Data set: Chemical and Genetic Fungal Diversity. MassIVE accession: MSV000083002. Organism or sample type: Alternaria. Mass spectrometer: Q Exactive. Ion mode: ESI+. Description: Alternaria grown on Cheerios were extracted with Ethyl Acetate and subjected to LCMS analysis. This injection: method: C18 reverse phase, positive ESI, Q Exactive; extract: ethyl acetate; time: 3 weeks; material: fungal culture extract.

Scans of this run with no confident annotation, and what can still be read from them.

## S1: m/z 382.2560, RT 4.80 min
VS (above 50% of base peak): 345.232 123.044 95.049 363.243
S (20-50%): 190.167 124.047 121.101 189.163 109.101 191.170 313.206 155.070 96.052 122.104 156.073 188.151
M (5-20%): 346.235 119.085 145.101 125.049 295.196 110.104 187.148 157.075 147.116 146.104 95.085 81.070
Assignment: Fragments with one fitting formula: 155.070 C8H11O3+, 147.116 C11H15+, 145.101 C11H13+, 123.044 C7H7O2+, 119.085 C9H11+, 109.101 C8H13+, 95.085 C7H11+, 95.049 C6H7O+, 81.070 C6H9+. No formula scored well. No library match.

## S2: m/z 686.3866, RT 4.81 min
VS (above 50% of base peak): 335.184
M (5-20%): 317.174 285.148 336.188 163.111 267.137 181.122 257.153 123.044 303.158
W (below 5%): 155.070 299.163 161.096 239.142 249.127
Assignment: C38H56NO10+; most likely C19H26O5 as [2M+NH4]+. No structure assigned. Another ion of the same compound would help confirm this. Confidence 0.79.
Assigned peaks: 123.044 C7H7O2+ | 155.070 C8H11O3+ | 163.111 C11H15O+ | 181.122 C11H17O2+ | 257.153 C17H21O2+ | 267.137 C18H19O2+ | 285.148 C18H21O3+ | 303.158 C18H23O4+ | 317.174 C19H25O4+ | 335.184 C19H27O5+

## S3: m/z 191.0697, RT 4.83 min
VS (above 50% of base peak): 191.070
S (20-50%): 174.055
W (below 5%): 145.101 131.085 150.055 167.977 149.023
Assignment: Composition C11H11O3+; not identified further. A better scan would help confirm this.

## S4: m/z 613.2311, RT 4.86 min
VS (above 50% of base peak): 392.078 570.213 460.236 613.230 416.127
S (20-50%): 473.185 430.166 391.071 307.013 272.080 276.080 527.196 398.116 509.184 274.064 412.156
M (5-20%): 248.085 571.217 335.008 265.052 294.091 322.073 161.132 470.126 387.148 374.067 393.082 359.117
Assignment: Fragments with one fitting formula: 161.132 C12H17+. Formula candidates: C30H37N4O8S+ (96% of fragment height). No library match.

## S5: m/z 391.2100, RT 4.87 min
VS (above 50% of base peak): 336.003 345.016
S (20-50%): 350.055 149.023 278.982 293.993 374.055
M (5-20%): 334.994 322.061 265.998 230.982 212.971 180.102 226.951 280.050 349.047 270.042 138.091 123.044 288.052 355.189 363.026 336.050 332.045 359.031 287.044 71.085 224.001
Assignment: Reads as metal adduct ion. Confidence 0.53.

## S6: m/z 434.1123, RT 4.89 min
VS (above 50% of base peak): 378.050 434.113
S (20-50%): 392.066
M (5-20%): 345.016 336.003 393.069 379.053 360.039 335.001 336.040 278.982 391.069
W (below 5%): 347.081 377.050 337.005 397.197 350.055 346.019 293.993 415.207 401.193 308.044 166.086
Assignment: Losses from the precursor: C3H6 to 392.066, C4H8 to 378.050. No formula scored well. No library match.

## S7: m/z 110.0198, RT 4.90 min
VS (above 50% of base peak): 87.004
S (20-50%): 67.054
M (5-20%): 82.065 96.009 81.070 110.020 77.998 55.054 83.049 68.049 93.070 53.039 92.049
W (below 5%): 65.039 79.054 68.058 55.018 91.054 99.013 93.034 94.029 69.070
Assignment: No formula scored well. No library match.

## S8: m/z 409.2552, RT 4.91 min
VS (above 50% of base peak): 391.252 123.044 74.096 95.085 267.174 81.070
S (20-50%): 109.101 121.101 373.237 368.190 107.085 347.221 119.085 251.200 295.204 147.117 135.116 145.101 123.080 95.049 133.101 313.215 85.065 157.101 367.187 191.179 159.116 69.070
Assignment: C21H38NaO6+; most likely C21H38O6 as [M+Na]+. No structure assigned. Another ion of the same compound would help confirm this. Confidence 0.75.
Assigned peaks: 69.070 C5H9+ | 81.070 C6H9+ | 85.065 C5H9O+ | 95.049 C6H7O+ | 95.085 C7H11+ | 107.085 C8H11+ | 109.101 C8H13+ | 119.085 C9H11+ | 123.044 C7H7O2+ | 123.080 C8H11O+ | 133.101 C10H13+ | 135.116 C10H15+ | 145.101 C11H13+ | 147.117 C11H15+ | 157.101 C12H13+ | 159.116 C12H15+ | 191.179 C14H23+ | 251.200 C16H27O2+ | 267.174 C19H23O+ | 313.215 C21H29O2+ (H9NaO4 lost)

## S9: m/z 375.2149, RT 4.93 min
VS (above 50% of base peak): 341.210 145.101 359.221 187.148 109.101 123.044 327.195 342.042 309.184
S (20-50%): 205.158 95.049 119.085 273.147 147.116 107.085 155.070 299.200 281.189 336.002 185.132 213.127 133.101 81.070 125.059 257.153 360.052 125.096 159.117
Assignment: C22H31O5+; most likely C22H30O5 as [M+H]+. No structure assigned. Confidence 0.81.
Assigned peaks: 81.070 C6H9+ | 95.049 C6H7O+ | 107.085 C8H11+ | 109.101 C8H13+ | 119.085 C9H11+ | 123.044 C7H7O2+ | 125.059 C7H9O2+ | 125.096 C8H13O+ | 133.101 C10H13+ | 145.101 C11H13+ | 147.116 C11H15+ | 155.070 C8H11O3+ | 159.117 C12H15+ | 185.132 C14H17+ | 187.148 C14H19+ | 205.158 C14H21O+ | 213.127 C15H17O+ | 257.153 C17H21O2+ | 281.189 C20H25O+ (C2H6O4 lost) | 299.200 C20H27O2+ (C2H4O3 lost) | 309.184 C21H25O2+ (CH6O3 lost) | 327.195 C21H27O3+ (CH4O2 lost)

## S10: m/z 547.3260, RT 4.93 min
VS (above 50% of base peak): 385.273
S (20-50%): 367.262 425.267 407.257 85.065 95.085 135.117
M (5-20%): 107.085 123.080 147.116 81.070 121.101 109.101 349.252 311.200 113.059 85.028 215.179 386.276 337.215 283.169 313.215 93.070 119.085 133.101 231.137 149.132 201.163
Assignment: C31H47O8+; most likely C31H46O8 as [M+H]+. No structure assigned. A better scan would help confirm this. Confidence 0.79.
Assigned peaks: 81.070 C6H9+ | 85.028 C4H5O2+ | 85.065 C5H9O+ | 93.070 C7H9+ | 95.085 C7H11+ | 107.085 C8H11+ | 109.101 C8H13+ | 113.059 C6H9O2+ | 119.085 C9H11+ | 123.080 C8H11O+ | 133.101 C10H13+ | 135.117 C10H15+ | 147.116 C11H15+ | 149.132 C11H17+ | 201.163 C15H21+ | 215.179 C16H23+ | 231.137 C15H19O2+ | 283.169 C19H23O2+ | 311.200 C21H27O2+ | 313.215 C21H29O2+ | 337.215 C23H29O2+ | 349.252 C25H33O+ | 367.262 C25H35O2+ | 385.273 C25H37O3+ | 425.267 C27H37O4+

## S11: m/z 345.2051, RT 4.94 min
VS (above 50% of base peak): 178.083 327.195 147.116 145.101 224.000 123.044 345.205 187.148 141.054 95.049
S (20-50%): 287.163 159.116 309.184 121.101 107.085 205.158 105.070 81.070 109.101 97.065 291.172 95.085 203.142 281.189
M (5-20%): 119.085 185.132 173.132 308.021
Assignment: Composition C21H29O4+; not identified further. Confidence 1.00.
Assigned peaks: 81.070 C6H9+ | 95.049 C6H7O+ | 95.085 C7H11+ | 97.065 C6H9O+ | 105.070 C8H9+ | 107.085 C8H11+ | 109.101 C8H13+ | 119.085 C9H11+ | 123.044 C7H7O2+ | 141.054 C7H9O3+ | 145.101 C11H13+ | 147.116 C11H15+ | 159.116 C12H15+ | 173.132 C13H17+ | 185.132 C14H17+ | 187.148 C14H19+ | 203.142 C14H19O+ | 205.158 C14H21O+ | 281.189 C20H25O+ (CH2O2 + H2O lost) | 287.163 C18H23O3+ (C3H6O lost) | 309.184 C21H25O2+ (2 H2O lost) | 327.195 C21H27O3+ (H2O lost) | 345.205 C21H29O4+ (precursor)

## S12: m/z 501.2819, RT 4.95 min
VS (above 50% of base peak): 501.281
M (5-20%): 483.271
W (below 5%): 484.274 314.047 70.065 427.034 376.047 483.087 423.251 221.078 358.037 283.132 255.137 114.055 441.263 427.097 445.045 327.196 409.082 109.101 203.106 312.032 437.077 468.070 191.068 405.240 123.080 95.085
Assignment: Losses from the precursor: H2O to 483.271. Fragments with one fitting formula: 114.055 C5H8NO2+, 109.101 C8H13+, 70.065 C4H8N+. Commonly read as 70.065 (proline immonium), though other structures fit. No formula scored well. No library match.

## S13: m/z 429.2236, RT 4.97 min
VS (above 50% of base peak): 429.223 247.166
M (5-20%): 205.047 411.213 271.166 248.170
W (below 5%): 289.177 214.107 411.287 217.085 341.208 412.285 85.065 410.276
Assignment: C23H34NaO6+; most likely C23H34O6 as [M+Na]+. No structure assigned. Confidence 0.71.
Assigned peaks: 205.047 C9H10NaO4+ | 247.166 C14H24NaO2+ | 271.166 C16H24NaO2+ | 289.177 C16H26NaO3+ | 411.213 C23H32NaO5+ (H2O lost) | 429.223 C23H34NaO6+ (precursor)

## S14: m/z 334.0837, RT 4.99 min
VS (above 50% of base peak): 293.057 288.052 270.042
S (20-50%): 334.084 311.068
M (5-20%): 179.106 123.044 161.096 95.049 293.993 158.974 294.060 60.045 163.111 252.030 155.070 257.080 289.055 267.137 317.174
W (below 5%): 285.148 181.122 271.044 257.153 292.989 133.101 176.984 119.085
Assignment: Fragments with one fitting formula: 163.111 C11H15O+, 155.070 C8H11O3+, 123.044 C7H7O2+, 95.049 C6H7O+, 60.045 C2H6NO+. No formula scored well. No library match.

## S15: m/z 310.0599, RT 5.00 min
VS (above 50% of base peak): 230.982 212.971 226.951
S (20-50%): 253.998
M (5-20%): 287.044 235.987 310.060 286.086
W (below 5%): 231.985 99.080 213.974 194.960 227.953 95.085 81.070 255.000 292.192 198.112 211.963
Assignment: Reads as inorganic or metal-containing ion. Confidence 0.80.

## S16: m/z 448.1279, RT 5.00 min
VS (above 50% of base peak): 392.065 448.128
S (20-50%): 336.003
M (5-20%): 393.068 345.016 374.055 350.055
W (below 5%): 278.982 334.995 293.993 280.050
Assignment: Reads as metal adduct ion. Confidence 0.50.

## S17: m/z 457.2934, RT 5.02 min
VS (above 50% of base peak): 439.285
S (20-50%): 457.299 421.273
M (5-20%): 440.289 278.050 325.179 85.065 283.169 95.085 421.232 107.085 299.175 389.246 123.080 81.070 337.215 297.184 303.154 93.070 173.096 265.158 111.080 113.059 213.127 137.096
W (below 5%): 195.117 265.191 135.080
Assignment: Composition C28H41O5+; not identified further.

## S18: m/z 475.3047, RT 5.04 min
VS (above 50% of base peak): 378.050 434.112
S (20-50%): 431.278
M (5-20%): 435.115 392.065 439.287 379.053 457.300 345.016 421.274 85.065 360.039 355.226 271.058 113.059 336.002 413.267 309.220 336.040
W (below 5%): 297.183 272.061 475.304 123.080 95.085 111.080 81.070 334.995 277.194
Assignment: Composition C28H43O6+; not identified further. A better scan would help confirm this. Some main peaks are unassigned, so the spectrum may be mixed.

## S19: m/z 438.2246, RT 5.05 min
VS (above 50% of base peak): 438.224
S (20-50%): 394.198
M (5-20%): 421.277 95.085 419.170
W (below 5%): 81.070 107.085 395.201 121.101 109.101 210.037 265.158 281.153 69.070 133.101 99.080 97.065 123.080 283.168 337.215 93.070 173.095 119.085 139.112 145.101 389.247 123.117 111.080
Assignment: C24H33NNaO5+; most likely C24H33NO5 as [M+Na]+. No structure assigned. A better scan would help confirm this. Confidence 0.86.
Assigned peaks: 69.070 C5H9+ | 81.070 C6H9+ | 93.070 C7H9+ | 95.085 C7H11+ | 97.065 C6H9O+ | 99.080 C6H11O+ | 107.085 C8H11+ | 109.101 C8H13+ | 111.080 C7H11O+ | 119.085 C9H11+ | 123.080 C8H11O+ | 123.117 C9H15+ | 133.101 C10H13+ | 139.112 C9H15O+ | 145.101 C11H13+ | 173.095 C12H13O+ | 210.037 C7H9NNaO5+ | 265.158 C19H21O+ | 281.153 C19H21O2+ | 283.168 C19H23O2+ | 337.215 C23H29O2+ | 394.198 C22H29NNaO4+ (C2H4O lost) | 438.224 C24H33NNaO5+ (precursor)
